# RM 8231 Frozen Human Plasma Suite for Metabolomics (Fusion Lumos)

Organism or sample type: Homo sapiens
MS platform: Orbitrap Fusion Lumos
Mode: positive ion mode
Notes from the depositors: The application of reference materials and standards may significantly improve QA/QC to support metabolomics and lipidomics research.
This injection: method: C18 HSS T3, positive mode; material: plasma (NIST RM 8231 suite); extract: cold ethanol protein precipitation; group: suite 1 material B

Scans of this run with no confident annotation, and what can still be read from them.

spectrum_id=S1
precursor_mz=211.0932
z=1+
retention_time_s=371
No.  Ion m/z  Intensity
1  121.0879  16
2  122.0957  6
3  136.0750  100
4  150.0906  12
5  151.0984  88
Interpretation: Ion formula probably C9H16NaO4+. This scan alone may not settle the call. Some main peaks are unassigned, so the spectrum may be mixed.

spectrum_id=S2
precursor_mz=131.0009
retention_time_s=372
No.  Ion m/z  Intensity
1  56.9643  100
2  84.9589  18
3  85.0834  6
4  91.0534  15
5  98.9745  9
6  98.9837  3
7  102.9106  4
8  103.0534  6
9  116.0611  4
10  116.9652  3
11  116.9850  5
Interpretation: Reads as calcium adduct ion (CaC3H7O3+).

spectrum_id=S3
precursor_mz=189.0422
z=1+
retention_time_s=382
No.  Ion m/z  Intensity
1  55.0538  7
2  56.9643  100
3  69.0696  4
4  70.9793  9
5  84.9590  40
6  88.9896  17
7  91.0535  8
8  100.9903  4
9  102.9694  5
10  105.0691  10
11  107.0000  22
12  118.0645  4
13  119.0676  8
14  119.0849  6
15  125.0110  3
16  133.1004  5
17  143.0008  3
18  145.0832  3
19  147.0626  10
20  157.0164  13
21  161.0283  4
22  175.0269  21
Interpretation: Reads as calcium adduct ion (CaC6H13O4+).

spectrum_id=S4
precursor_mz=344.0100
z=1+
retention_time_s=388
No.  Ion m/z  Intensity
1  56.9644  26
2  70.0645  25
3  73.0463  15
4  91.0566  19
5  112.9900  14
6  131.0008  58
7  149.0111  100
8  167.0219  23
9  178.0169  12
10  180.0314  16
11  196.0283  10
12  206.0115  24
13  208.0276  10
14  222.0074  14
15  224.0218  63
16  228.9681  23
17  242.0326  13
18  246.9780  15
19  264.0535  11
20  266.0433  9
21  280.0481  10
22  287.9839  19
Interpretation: Neutral losses: SO3 to 264.0535. Low-mass fragments fit 70.0645 C4H8N+.

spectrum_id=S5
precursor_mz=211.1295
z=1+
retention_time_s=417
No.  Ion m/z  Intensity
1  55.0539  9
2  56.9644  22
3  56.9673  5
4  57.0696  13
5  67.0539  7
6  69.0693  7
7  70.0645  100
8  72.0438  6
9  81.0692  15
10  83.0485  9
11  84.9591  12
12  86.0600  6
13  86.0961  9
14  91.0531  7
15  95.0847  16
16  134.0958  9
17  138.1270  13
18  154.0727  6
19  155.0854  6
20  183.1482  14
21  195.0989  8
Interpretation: Low-mass fragments fit 138.1270 C9H16N+, 134.0958 C9H12N+, 69.0693 C5H9+, 57.0696 C4H9+, 55.0539 C4H7+.

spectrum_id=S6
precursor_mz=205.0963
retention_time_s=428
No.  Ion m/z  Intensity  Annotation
1  56.9641  27
2  67.0536  11  C5H7+
3  79.0535  12  C6H7+
4  84.9588  60
5  91.0536  12  C7H7+
6  93.0689  11  C7H9+
7  98.9745  32
8  105.0693  9  C8H9+
9  116.9849  18
10  117.0689  16  C9H9+
11  118.0640  54  C8H8N+
12  121.1001  11  C9H13+
13  131.0850  13  C10H11+
14  132.0800  13  C9H10N+
15  144.0794  28  C10H10N+
16  145.1002  13
17  146.0589  100  C9H8NO+
18  158.9957  20
19  159.0909  9  C10H11N2+
20  177.0056  11
21  188.0694  44  C11H10NO2+
22  190.9954  15
Interpretation: [M+H]+ of C11H12N2O2; best candidate, uncertain: Tryptophan, NC(Cc1c[nH]c2ccccc12)C(=O)O.
Structure candidates for C11H12N2O2 [M+H]+, most likely first: Tryptophan, NC(Cc1c[nH]c2ccccc12)C(=O)O (0.58) | other (0.42)

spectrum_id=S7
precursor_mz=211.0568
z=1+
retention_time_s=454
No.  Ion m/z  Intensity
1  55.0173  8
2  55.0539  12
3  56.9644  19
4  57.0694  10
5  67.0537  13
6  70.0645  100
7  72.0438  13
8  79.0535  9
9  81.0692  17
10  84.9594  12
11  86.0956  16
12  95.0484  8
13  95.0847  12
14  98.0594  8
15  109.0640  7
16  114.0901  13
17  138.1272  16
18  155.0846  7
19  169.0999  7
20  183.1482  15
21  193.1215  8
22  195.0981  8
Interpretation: Low-mass fragments fit 109.0640 C7H9O+, 95.0484 C6H7O+, 81.0692 C6H9+, 79.0535 C6H7+, 72.0438 C3H6NO+, 67.0537 C5H7+, 57.0694 C4H9+, 55.0539 C4H7+, 55.0173 C3H3O+.

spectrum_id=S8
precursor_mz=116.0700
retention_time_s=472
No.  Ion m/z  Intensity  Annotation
1  56.0491  3
2  70.0645  100  C4H8N+
3  89.0378  22
4  116.0698  7  C5H10NO2+ precursor
Interpretation: [M+H]+ of C5H9NO2; best candidate, uncertain: Proline, O=C(O)C1CCCN1. Class: Carboxylic acids and derivatives.
Structure candidates for C5H9NO2 [M+H]+, most likely first: Proline, O=C(O)C1CCCN1 (0.70) | other (0.30)

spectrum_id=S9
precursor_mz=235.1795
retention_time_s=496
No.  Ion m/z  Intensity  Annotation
1  55.0538  5  C4H7+
2  56.9643  8
3  57.0694  57  C4H9+
4  58.0648  4  C3H8N+
5  67.0536  4  C5H7+
6  79.0533  3
7  81.0692  8  C6H9+
8  84.9589  16
9  86.0956  100  C5H12N+
10  91.0539  4
11  95.0848  10  C7H11+
12  105.0691  3
13  179.1056  28
14  217.1938  4
Interpretation: Ion C14H23N2O+, likely [M+H]+ of C14H22N2O; structure open. The call may need more than this one scan.

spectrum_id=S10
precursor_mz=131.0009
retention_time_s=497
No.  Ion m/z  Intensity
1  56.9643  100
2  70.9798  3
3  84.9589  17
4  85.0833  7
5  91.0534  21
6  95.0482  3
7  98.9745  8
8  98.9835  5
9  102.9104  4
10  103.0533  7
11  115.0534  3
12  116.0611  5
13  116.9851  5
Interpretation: Reads as calcium adduct ion (CaC3H7O3+).

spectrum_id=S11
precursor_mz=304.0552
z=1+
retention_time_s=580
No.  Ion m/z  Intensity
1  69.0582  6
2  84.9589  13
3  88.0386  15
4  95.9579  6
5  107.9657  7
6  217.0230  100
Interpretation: Ion formula probably C13H10N3O6+.

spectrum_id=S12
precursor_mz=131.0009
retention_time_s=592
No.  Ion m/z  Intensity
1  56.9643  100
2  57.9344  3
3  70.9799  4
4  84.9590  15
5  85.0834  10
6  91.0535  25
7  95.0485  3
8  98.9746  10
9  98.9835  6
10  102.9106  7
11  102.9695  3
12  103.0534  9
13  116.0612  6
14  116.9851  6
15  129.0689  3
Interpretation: Reads as calcium adduct ion (CaC3H7O3+).

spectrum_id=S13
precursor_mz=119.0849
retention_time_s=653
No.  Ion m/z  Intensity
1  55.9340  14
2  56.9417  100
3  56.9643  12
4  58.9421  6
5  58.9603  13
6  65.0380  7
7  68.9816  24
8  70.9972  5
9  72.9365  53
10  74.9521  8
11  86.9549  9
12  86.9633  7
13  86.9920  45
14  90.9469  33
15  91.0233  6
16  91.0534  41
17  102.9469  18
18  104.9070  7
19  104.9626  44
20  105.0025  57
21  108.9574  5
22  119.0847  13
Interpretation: Ion formula C9H11+; adduct and structure open. Possibly formed in the source. Some main peaks are unassigned, so the spectrum may be mixed.

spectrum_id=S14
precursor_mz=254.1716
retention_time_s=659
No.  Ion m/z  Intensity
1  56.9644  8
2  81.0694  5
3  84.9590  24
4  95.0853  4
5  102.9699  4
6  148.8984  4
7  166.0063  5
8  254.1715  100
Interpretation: Unassigned.

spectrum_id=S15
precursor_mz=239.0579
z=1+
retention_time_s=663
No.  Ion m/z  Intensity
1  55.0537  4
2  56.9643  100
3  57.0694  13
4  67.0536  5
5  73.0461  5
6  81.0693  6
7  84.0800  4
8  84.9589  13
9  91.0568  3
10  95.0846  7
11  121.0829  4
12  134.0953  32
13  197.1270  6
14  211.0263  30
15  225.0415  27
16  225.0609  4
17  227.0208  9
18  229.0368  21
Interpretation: Neutral losses: C2H4 to 211.0263. Low-mass fragments fit 134.0953 C9H12N+, 95.0846 C7H11+, 81.0693 C6H9+, 67.0536 C5H7+, 57.0694 C4H9+.

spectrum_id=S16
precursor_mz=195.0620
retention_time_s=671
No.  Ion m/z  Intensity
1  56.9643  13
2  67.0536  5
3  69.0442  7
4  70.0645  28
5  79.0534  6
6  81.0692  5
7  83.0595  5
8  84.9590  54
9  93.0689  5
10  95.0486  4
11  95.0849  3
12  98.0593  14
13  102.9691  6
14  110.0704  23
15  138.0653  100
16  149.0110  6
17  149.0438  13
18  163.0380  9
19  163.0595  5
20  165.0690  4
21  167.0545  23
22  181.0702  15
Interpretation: Low-mass fragments fit 138.0653 C6H8N3O+, 93.0689 C7H9+, 83.0595 C4H7N2+, 79.0534 C6H7+, 69.0442 C3H5N2+.

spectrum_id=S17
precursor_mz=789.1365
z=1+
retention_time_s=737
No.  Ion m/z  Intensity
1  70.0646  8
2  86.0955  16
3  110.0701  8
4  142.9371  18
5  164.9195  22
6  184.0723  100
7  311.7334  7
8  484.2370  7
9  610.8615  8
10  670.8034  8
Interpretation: Low-mass fragments fit 110.0701 C5H8N3+, 86.0955 C5H12N+, 70.0646 C4H8N+.

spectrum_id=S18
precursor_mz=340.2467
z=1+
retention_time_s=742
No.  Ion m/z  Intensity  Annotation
1  55.0538  5  C4H7+
2  57.0331  13  C3H5O+
3  57.0694  36  C4H9+
4  60.0803  12  C3H10N+
5  67.0536  6  C5H7+
6  69.0693  7  C5H9+
7  71.0849  20  C5H11+
8  73.0462  48
9  81.0691  10  C6H9+
10  83.0849  8  C6H11+
11  85.0277  100  C4H5O2+
12  85.1004  13  C6H13+
13  86.0310  5
14  91.0566  71
15  95.0848  15  C7H11+
16  97.1004  6  C7H13+
17  109.1004  5  C8H13+
18  154.1217  7  C9H16NO+
19  243.0993  4
20  267.1109  5
21  295.1064  10
22  324.9858  8
Interpretation: Tentatively the lipid CAR 12:1;O (C19H35NO5, [M+H-H2O]+).

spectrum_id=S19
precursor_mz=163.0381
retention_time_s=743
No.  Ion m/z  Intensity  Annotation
1  77.0379  28  C6H5+
2  79.0535  47  C6H7+
3  91.0535  48  C7H7+
4  92.0249  15  C6H4O+•
5  93.0691  29
6  95.0484  76
7  105.0327  13  C7H5O+
8  105.0439  30
9  105.0691  12
10  107.0483  64  C7H7O+
11  107.0847  22
12  115.0534  12
13  117.0690  39
14  121.0639  14
15  121.1002  11
16  132.9236  14
17  133.0275  41  C8H5O2+
18  135.0431  47  C8H7O2+
19  135.0795  10
20  145.0637  10
21  149.0440  11
22  163.0380  100  C9H7O3+ precursor
Interpretation: Ion C9H7O3+, likely [M+H]+ of C9H6O3; structure open.

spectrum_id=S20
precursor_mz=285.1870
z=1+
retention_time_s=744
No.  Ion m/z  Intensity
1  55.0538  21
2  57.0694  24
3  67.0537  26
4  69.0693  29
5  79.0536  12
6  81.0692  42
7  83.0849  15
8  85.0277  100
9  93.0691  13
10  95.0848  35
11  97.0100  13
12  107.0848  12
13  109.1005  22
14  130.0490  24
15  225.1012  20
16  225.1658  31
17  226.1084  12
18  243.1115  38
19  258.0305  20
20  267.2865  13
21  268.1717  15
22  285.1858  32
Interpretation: Neutral losses: C2H4O2 to 225.1658. Low-mass fragments fit 109.1005 C8H13+, 107.0848 C8H11+, 95.0848 C7H11+, 93.0691 C7H9+, 85.0277 C4H5O2+, 83.0849 C6H11+, 81.0692 C6H9+, 79.0536 C6H7+, 69.0693 C5H9+, 67.0537 C5H7+, 57.0694 C4H9+, 55.0538 C4H7+.

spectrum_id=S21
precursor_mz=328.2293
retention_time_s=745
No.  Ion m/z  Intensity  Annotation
1  55.0540  5  C4H7+
2  57.0695  11  C4H9+
3  67.0536  7  C5H7+
4  69.0693  9  C5H9+
5  72.0802  22  C4H10N+
6  81.0693  9  C6H9+
7  83.0848  6  C6H11+
8  85.0277  33  C4H5O2+
9  86.0311  7
10  88.0387  5  C3H6NO2+
11  93.0690  6  C7H9+
12  95.0850  8  C7H11+
13  120.0800  10  C8H10N+
14  150.0907  7  C9H12NO+
15  168.1008  6  C9H14NO2+
16  269.1273  6
17  269.2463  100  C17H33O2+
18  280.1070  9
19  283.2619  9
20  295.1310  6
21  310.3089  7
22  313.0860  6
Interpretation: Ion formula probably C18H34NO2S+.

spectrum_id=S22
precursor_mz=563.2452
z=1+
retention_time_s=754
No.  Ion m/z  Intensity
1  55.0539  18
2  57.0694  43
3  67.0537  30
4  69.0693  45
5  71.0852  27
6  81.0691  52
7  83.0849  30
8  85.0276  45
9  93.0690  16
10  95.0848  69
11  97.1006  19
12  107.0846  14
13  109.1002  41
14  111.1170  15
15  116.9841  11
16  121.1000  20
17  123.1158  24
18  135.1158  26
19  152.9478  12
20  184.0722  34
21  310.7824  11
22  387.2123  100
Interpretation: Neutral losses: C6H8O6 to 387.2123. Low-mass fragments fit 135.1158 C10H15+, 123.1158 C9H15+, 121.1000 C9H13+, 109.1002 C8H13+, 107.0846 C8H11+, 97.1006 C7H13+, 95.0848 C7H11+, 93.0690 C7H9+, 85.0276 C4H5O2+, 83.0849 C6H11+, 81.0691 C6H9+, 71.0852 C5H11+, 69.0693 C5H9+, 67.0537 C5H7+, 57.0694 C4H9+, 55.0539 C4H7+. Formula candidates: C29H39O11+, score 0.34.
